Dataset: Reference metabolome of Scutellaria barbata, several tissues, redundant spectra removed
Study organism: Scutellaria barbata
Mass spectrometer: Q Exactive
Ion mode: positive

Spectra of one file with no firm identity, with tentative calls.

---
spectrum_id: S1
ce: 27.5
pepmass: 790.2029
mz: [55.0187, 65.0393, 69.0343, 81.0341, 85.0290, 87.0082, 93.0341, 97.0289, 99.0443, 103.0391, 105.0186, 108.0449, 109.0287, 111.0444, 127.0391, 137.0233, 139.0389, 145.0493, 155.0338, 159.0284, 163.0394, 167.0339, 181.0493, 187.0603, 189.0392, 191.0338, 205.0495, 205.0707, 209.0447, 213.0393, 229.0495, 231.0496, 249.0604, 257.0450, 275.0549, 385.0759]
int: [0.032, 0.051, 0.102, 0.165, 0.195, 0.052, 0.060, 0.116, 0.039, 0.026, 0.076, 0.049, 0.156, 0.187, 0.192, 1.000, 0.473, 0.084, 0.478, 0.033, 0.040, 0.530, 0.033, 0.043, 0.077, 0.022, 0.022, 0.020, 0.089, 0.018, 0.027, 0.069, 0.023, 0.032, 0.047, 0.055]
assignment: [null, "C5H5+", "C4H5O+", "C5H5O+", "C4H5O2+", "C3H3O3+", "C6H5O+", "C5H5O2+", null, null, "C3H5O4+", null, "C6H5O2+", "C6H7O2+", "C6H7O3+", "C7H5O3+", "C7H7O3+", "C6H9O4+", "C7H7O4+", null, "C9H7O3+", "C8H7O4+", null, "C8H11O5+", "C7H9O6+", null, null, null, "C10H9O5+", null, null, "C9H11O7+", null, null, "C14H11O6+", "C16H17O11+"]
Result: Ion C32H40NO22+, likely [M+NH4]+ of C32H36O22; structure open.

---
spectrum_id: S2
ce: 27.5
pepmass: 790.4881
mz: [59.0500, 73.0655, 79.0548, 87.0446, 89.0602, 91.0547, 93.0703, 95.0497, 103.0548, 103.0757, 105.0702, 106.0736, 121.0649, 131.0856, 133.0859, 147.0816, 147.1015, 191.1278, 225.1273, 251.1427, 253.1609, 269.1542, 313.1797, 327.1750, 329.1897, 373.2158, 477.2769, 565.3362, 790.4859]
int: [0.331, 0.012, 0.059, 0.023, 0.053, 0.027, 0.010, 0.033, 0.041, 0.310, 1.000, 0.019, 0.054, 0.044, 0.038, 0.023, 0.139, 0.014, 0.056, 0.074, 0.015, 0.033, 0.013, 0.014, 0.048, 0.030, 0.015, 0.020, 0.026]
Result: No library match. No confident formula. Small ions: 147.1015 C7H15O3+, 121.0649 C8H9O+, 105.0702 C8H9+, 103.0757 C5H11O2+, 89.0602 C4H9O2+, 79.0548 C6H7+.

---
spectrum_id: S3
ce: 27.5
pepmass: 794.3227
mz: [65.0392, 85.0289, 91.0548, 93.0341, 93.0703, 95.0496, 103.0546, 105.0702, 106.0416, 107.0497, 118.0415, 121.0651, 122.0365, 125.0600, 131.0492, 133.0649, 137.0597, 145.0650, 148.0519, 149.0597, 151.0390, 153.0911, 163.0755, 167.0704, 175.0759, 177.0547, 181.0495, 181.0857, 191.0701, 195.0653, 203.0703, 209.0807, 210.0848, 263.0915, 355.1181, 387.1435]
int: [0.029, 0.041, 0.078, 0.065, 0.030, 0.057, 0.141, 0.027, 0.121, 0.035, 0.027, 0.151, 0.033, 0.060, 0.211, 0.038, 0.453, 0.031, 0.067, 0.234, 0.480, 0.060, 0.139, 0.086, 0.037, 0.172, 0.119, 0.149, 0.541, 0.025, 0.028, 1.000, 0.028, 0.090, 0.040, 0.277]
assignment: [null, "C4H5O2+", "C7H7+", "C6H5O+", null, "C6H7O+", "C8H7+", null, "C7H6O+•", null, null, "C8H9O+", null, "C7H9O2+", "C9H7O+", null, "C8H9O2+", null, null, "C9H9O2+", "C8H7O3+", "C9H13O2+", "C10H11O2+", "C9H11O3+", null, "C10H9O3+", "C9H9O4+", "C10H13O3+", "C11H11O3+", null, null, "C11H13O4+", null, "C14H15O5+", "C20H19O6+", "C21H23O7+"]
Result: [M+NH4]+ of C38H48O17; a weak lead is COc1cc(C(O)C(CO)Oc2c(OC)cc(C3OC(c4cc(OC)c(O)c(OC)c4)C4COCC34)cc2OC)ccc1OC1OC(CO)C(O)C(O)C1O or something close to it. Likely class: Lignan glycosides.

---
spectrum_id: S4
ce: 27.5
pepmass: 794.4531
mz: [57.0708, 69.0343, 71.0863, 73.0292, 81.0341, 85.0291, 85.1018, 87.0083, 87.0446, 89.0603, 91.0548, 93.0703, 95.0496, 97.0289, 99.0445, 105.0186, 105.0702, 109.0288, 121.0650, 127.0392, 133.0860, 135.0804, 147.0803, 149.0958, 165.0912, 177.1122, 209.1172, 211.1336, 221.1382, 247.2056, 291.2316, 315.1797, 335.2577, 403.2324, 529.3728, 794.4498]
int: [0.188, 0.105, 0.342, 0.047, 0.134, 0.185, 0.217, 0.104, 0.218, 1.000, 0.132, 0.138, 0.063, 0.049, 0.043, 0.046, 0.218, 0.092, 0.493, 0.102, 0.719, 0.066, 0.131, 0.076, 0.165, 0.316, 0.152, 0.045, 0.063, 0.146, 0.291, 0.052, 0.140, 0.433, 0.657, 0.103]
assignment: ["C4H9+", "C4H5O+", "C5H11+", "C3H5O2+", "C5H5O+", "C4H5O2+", "C6H13+", "C3H3O3+", "C4H7O2+", "C4H9O2+", "C7H7+", "C7H9+", "C6H7O+", "C5H5O2+", "C5H7O2+", "C3H5O4+", "C8H9+", "C6H5O2+", "C8H9O+", "C6H7O3+", "C6H13O3+", "C9H11O+", "C10H11O+", "C10H13O+", "C10H13O2+", "C8H17O4+", "C12H17O3+", "C12H19O3+", "C10H21O5+", "C17H27O+", "C19H31O2+", "C16H27O6+", "C21H35O3+", "C20H35O8+", "C29H53O8+", "C38H68NO16+ precursor"]
Result: Tentative composition C38H68NO16+.

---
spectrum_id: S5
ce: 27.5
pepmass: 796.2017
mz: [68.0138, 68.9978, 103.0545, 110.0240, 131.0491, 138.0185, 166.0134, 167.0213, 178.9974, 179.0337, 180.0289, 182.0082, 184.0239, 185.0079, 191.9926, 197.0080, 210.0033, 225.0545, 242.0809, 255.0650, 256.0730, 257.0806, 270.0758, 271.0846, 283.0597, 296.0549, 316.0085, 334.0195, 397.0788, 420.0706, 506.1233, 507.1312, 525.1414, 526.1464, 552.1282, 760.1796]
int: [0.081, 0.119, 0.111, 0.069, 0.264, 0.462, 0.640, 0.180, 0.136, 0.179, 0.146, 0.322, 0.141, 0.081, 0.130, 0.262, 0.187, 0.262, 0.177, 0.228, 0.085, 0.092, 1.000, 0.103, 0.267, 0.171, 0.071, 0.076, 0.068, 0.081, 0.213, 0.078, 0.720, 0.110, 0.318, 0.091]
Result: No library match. No confident formula. Small ions: 110.0240 C5H4NO2+, 103.0545 C8H7+.

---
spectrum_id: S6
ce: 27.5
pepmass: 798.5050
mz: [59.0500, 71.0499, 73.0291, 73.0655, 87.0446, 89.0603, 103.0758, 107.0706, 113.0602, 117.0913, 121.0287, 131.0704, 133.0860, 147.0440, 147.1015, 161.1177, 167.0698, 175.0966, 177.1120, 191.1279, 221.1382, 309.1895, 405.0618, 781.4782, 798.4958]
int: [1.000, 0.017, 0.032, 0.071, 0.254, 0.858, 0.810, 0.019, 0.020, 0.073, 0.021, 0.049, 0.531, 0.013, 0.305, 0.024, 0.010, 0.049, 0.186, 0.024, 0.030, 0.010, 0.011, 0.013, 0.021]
assignment: ["C3H7O+", null, null, "C4H9O+", "C4H7O2+", "C4H9O2+", "C5H11O2+", null, null, "C6H13O2+", null, "C6H11O3+", "C6H13O3+", null, "C7H15O3+", null, null, "C8H15O4+", "C8H17O4+", null, null, null, null, null, null]
Result: Ion C35H76NO18+, likely [M+NH4]+ of C35H72O18; structure open. Likely class: Organooxygen compounds.
Ranked candidates for C35H72O18 [M+NH4]+: COCCOCCOCCOCCOCCOCCOCCOCCOCCOCCOCCOCCOCCOCCOCCOCCOCCO 48%; COCCOCCOCCOCCOCC(COCCOCCOCCOCCOC)(COCCOCCOCCOCCOC)COCC(O)CO 4%; other 48%

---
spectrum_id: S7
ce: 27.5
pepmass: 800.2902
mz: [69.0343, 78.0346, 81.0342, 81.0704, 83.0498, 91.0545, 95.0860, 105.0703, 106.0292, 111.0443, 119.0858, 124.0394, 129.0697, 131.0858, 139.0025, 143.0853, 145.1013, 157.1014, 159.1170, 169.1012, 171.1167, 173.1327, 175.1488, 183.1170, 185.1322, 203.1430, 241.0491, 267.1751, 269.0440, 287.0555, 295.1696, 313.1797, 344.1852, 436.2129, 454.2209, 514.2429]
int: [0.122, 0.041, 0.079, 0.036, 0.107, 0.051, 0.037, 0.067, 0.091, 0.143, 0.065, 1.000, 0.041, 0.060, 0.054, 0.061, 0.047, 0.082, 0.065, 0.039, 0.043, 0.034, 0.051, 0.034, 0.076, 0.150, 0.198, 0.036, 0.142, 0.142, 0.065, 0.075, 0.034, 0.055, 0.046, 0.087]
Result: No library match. No confident formula. Small ions: 159.1170 C12H15+, 157.1014 C12H13+, 143.0853 C11H11+, 131.0858 C10H11+, 124.0394 C6H6NO2+, 119.0858 C9H11+, 111.0443 C6H7O2+, 105.0703 C8H9+, 91.0545 C7H7+, 83.0498 C5H7O+.

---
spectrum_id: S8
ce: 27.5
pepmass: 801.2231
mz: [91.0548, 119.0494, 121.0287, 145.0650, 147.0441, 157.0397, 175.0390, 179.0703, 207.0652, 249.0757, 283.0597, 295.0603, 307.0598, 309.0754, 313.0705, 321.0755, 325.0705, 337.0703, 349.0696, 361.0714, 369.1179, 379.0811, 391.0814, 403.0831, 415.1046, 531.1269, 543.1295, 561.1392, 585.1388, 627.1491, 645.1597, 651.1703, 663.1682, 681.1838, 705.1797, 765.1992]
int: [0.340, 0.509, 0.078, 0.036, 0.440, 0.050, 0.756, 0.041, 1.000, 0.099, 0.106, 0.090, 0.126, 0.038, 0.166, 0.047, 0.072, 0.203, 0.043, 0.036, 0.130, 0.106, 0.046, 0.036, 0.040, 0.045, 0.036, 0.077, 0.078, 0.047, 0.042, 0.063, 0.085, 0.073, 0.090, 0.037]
assignment: ["C7H7+", "C8H7O+", "C7H5O2+", null, "C9H7O2+", null, "C10H7O3+", "C10H11O3+", "C11H11O4+", "C13H13O5+", "C16H11O5+", "C17H11O5+", "C18H11O5+", null, "C17H13O6+", "C19H13O5+", "C18H13O6+", "C19H13O6+", null, null, "C17H21O9+", "C21H15O7+", "C22H15O7+", null, null, null, null, "C30H25O11+", null, null, null, "C33H31O14+", null, "C34H33O15+", null, null]
Result: [M+H]+ of C38H40O19; a weak lead is COc1cc(C=CC(=O)OC2C(c3c(O)c(C4OC(CO)C(O)C(O)C4O)c4oc(-c5ccc(O)cc5)cc(=O)c4c3O)OC(CO)C(O)C2O)cc(OC)c1O or something close to it. Likely class: Flavonoids.
Ranked candidates for C38H40O19 [M+H]+: COc1cc(C=CC(=O)OC2C(c3c(O)c(C4OC(CO)C(O)C(O)C4O)c(O)c4c(=O)cc(-c5ccc(O)cc5)oc34)OC(CO)C(O)C2O)cc(OC)c1O 30%; COc1cc(C=CC(=O)OC2C(c3c(O)c(C4OC(CO)C(O)C(O)C4O)c4oc(-c5ccc(O)cc5)cc(=O)c4c3O)OC(CO)C(O)C2O)cc(OC)c1O 25%; other 45%

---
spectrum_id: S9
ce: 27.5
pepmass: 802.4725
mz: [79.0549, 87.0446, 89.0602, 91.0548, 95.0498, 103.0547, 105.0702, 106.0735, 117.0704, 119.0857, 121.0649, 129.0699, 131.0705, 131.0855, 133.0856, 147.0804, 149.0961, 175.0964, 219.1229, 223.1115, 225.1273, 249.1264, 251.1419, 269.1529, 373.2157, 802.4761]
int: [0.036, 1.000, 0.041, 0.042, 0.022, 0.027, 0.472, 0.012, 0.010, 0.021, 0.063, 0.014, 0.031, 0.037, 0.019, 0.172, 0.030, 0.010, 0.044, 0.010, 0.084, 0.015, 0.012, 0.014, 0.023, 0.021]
assignment: [null, "C4H7O2+", null, "C7H7+", null, null, "C8H9+", null, null, null, "C8H9O+", null, null, null, null, "C10H11O+", null, null, "C10H19O5+", null, "C16H17O+", null, null, null, null, "C44H68NO12+ precursor"]
Result: Tentative composition C44H68NO12+.

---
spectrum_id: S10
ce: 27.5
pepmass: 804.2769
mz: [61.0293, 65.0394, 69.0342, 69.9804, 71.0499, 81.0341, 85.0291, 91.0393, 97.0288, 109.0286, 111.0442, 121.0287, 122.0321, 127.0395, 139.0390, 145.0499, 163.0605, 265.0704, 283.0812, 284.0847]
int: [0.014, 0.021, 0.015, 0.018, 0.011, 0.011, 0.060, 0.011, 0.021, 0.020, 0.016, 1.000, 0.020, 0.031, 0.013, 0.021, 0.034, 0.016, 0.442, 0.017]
assignment: [null, null, null, null, null, null, "C4H5O2+", null, null, null, null, "C7H5O2+", null, null, null, null, null, null, "C13H15O7+", null]
Result: Tentative composition C31H50NO23+.

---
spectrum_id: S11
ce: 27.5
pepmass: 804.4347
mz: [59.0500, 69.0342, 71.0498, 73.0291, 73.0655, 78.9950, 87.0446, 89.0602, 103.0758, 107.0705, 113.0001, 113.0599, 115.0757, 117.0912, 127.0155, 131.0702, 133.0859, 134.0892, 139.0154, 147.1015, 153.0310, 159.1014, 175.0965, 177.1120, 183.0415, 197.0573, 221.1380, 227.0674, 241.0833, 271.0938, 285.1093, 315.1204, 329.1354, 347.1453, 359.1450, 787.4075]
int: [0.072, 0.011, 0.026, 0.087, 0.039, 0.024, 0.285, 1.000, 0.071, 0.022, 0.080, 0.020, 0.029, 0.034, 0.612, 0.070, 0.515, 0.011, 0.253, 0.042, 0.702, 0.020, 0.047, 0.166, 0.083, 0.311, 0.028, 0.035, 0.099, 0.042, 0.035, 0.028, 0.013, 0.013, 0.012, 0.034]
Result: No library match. No confident formula. Small ions: 133.0859 C6H13O3+, 131.0702 C6H11O3+, 103.0758 C5H11O2+, 89.0602 C4H9O2+, 87.0446 C4H7O2+. Possible markers: 133.0859 (polyethylene glycol unit), 89.0602 (polyethylene glycol unit).

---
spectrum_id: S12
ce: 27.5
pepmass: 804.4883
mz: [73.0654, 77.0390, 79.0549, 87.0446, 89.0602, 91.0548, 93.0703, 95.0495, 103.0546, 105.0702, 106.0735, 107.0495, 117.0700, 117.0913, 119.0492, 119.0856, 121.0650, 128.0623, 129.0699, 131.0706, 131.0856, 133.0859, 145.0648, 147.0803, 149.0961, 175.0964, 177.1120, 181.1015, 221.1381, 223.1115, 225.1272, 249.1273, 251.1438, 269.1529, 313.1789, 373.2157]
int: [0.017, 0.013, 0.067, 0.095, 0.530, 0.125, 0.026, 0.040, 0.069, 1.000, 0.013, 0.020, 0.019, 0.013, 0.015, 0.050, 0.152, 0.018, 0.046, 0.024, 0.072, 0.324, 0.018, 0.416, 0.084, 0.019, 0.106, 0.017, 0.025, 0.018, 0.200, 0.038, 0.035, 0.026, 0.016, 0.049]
assignment: [null, null, "C6H7+", "C4H7O2+", null, "C7H7+", null, "C6H7O+", "C8H7+", "C8H9+", null, null, null, null, null, "C9H11+", "C8H9O+", null, "C10H9+", null, "C10H11+", null, null, "C10H11O+", "C10H13O+", null, null, null, null, null, "C16H17O+", null, null, null, null, "C26H29O2+"]
Result: Ion C44H70NO12+, likely [M+NH4]+ of C44H66O12; structure open.

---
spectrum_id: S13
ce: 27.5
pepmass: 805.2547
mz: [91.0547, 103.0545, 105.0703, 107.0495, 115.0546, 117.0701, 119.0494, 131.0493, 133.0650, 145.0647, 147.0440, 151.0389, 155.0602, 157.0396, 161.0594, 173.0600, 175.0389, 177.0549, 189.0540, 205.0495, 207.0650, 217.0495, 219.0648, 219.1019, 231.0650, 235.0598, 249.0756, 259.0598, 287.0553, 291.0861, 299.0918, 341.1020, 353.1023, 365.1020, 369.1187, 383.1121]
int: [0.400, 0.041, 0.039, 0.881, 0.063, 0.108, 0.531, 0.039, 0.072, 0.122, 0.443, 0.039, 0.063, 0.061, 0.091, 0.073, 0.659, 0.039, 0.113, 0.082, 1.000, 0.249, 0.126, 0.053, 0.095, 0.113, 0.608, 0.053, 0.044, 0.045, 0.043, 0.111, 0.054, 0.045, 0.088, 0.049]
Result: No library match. No confident formula. Small ions: 117.0701 C9H9+, 115.0546 C9H7+, 107.0495 C7H7O+, 91.0547 C7H7+. Possible markers: 91.0547 (benzyl or tropylium).

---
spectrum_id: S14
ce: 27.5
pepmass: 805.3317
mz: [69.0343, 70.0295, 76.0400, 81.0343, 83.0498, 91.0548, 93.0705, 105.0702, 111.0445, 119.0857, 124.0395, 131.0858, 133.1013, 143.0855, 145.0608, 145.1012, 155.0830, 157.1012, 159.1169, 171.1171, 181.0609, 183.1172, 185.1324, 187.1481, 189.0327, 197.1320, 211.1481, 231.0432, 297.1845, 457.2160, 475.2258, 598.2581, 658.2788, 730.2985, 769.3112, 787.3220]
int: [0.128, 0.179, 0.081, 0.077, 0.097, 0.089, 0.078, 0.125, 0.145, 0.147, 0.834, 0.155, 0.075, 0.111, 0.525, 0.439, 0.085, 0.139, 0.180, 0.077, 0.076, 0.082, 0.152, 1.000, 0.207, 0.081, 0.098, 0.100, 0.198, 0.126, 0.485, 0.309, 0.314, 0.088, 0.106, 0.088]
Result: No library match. No confident formula. Losses from the precursor: 2 H2O to 769.3112. Small ions: 171.1171 C13H15+, 159.1169 C12H15+, 157.1012 C12H13+, 145.1012 C11H13+, 145.0608 C5H9N2O3+, 143.0855 C11H11+, 133.1013 C10H13+, 131.0858 C10H11+, 124.0395 C6H6NO2+, 119.0857 C9H11+, 111.0445 C6H7O2+, 105.0702 C8H9+, 93.0705 C7H9+, 91.0548 C7H7+, 83.0498 C5H7O+.

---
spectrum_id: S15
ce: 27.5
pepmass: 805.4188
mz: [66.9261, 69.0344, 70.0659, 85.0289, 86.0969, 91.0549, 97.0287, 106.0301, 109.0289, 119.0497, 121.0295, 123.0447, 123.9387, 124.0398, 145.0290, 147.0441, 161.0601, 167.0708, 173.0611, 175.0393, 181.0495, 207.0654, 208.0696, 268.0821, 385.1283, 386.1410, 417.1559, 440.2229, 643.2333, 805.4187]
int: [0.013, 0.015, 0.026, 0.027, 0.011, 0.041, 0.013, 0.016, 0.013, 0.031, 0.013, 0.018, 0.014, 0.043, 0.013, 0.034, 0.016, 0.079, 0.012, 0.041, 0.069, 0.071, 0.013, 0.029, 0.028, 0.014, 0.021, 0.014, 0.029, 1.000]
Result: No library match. No confident formula. Small ions: 167.0708 C9H11O3+, 124.0398 C6H6NO2+, 123.0447 C7H7O2+, 109.0289 C6H5O2+, 97.0287 C5H5O2+, 91.0549 C7H7+, 86.0969 C5H12N+, 85.0289 C4H5O2+. Possible markers: 91.0549 (benzyl or tropylium).
